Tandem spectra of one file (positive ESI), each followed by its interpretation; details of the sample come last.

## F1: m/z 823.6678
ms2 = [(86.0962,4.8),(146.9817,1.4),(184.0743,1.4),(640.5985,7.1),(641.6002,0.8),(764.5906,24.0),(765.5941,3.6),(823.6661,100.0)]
C46H93N2NaO6P+; most likely C46H93N2O6P as [M+Na]+. No structure assigned. Likely class: Sphingolipids.
Peak formulas, by exact mass: 86.0962 C5H12N+ | 146.9817 C2H5NaO4P+ | 640.5985 C41H79NNaO2+ loss of C5H14NO4P | 764.5906 C43H84NNaO6P+ loss of C3H9N | 823.6661 precursor

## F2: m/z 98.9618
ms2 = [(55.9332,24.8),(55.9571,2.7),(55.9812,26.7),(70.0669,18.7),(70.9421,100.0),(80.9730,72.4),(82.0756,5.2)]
Likely inorganic or metal-containing ion.

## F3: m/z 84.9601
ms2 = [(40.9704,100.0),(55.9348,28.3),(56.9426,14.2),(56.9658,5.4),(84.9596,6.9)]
Likely inorganic or metal-containing ion.

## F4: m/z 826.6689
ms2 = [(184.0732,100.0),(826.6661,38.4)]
C48H93NO7P+; most likely C48H92NO7P as [M+H]+. No structure assigned. Likely class: Glycerophospholipids.
Peak formulas, by exact mass: 184.0732 C5H15NO4P+ | 826.6661 precursor

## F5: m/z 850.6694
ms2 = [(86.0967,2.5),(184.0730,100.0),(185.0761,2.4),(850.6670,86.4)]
Probably PC O-42:5, C50H92NO7P, as [M+H]+.
Peak formulas, by exact mass: 184.0730 C5H15NO4P+ | 850.6670 precursor

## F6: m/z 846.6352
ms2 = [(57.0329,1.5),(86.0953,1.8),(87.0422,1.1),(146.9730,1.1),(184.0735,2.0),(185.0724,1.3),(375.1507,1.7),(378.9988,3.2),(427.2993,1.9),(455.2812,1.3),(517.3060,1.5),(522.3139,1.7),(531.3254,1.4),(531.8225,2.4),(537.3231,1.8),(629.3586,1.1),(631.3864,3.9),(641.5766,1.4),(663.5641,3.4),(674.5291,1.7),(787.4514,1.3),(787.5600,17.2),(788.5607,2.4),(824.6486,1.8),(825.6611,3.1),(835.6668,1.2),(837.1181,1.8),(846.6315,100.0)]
Probably PC O-40:4, C48H90NO7P, as [M+Na]+.
Peak formulas, by exact mass: 57.0329 C3H5O+ | 427.2993 C31H39O+ | 517.3060 C28H47NaO5P+ | 674.5291 C41H73NO4P+ loss of C7H17NaO3 | 787.5600 C45H81NaO7P+ loss of C3H9N | 846.6315 precursor

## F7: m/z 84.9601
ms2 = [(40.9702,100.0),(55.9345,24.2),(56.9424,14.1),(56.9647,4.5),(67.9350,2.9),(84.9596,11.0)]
Likely inorganic or metal-containing ion.

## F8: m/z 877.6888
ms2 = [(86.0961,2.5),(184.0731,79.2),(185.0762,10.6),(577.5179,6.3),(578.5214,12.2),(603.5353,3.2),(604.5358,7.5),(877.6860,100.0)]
Probably PC O-44:6, C52H94NO7P, as [M+H]+. The selected precursor is its M+1 isotope peak.

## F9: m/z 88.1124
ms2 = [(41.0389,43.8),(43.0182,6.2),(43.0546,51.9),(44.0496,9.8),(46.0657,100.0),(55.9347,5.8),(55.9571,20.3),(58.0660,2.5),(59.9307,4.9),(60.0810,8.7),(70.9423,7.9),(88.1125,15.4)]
C5H14N+; most likely C5H13N as [M+H]+. No structure assigned. Likely class: Organonitrogen compounds.
Peak formulas, by exact mass: 41.0389 C3H5+ loss of C2H9N | 43.0546 C3H7+ loss of C2H7N | 44.0496 C2H6N+ loss of C3H8 | 46.0657 C2H8N+ loss of C3H6 | 60.0810 C3H10N+ loss of C2H4 | 88.1125 precursor
Structure candidates for C5H13N [M+H]+, most likely first: N-ethylpropan-1-amine, CCCNCC, p=0.16 | N,N-dimethylpropan-1-amine, CCCN(C)C, p=0.08 | N-ethylpropan-2-amine, CCNC(C)C, p=0.04 | methanidyl-methyl-propan-2-ylazanium, [CH2-][NH+](C)C(C)C, p=0.03 | something else, p=0.69

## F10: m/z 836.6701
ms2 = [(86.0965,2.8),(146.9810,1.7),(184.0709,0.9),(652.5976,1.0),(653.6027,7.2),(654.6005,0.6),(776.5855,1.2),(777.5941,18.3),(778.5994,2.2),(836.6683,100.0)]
Ion formula C47H93N2NaO6P+; adduct and structure open. The selected precursor is its M+1 isotope peak.

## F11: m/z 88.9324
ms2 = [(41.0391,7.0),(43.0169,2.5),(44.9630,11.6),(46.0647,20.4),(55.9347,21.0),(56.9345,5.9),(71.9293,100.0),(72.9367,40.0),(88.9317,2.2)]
Likely inorganic or metal-containing ion.

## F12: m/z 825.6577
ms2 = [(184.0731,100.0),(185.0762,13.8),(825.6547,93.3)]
Probably PC O-40:4, C48H90NO7P, as [M+H]+. The selected precursor is its M+1 isotope peak.

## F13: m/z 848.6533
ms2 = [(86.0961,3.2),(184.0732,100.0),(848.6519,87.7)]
C50H91NO7P+; most likely C50H90NO7P as [M+H]+. No structure assigned.
Peak formulas, by exact mass: 184.0732 C5H15NO4P+ | 848.6519 precursor

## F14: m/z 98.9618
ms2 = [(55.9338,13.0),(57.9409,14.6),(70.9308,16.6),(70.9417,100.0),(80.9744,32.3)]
Likely inorganic or metal-containing ion.

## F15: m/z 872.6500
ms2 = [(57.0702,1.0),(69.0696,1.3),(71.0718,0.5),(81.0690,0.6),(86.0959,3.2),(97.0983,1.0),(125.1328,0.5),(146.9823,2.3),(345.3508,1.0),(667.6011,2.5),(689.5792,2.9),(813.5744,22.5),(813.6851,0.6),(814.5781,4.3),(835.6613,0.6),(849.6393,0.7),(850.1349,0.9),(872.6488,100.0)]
C50H92NNaO7P+; most likely C50H92NO7P as [M+Na]+. No structure assigned. Likely class: Glycerophospholipids.
Peak formulas, by exact mass: 57.0702 C4H9+ | 69.0696 C5H9+ | 86.0959 C5H12N+ | 146.9823 C2H5NaO4P+ | 345.3508 C25H45+ | 813.5744 C47H83NaO7P+ loss of C3H9N | 872.6488 precursor

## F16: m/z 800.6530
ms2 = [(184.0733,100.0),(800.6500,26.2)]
Probably PC O-38:2, C46H90NO7P, as [M+H]+.
Peak formulas, by exact mass: 184.0733 C5H15NO4P+ | 800.6500 precursor

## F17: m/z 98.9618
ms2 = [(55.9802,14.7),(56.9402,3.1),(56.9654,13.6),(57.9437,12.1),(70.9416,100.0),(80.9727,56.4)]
Likely inorganic or metal-containing ion.

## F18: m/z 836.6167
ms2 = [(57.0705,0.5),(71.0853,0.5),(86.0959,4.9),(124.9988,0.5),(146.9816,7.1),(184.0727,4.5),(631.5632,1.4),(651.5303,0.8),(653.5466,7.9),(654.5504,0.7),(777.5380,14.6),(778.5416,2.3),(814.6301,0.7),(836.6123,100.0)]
Ion formula probably C46H88NNaO8P+.
Peak formulas, by exact mass: 86.0959 C5H12N+ | 146.9816 C2H5NaO4P+ | 777.5380 C43H79NaO8P+ loss of C3H9N | 836.6123 precursor

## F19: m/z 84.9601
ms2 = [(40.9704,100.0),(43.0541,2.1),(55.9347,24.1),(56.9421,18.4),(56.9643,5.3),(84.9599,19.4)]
Likely inorganic or metal-containing ion.

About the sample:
Sample origin: Homo sapiens
Instrument: 6545 Q-TOF LC/MS
Study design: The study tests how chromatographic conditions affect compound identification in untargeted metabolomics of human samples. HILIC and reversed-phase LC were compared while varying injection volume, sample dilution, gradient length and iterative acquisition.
Sample metadata: dose: 15 uL injection
Study: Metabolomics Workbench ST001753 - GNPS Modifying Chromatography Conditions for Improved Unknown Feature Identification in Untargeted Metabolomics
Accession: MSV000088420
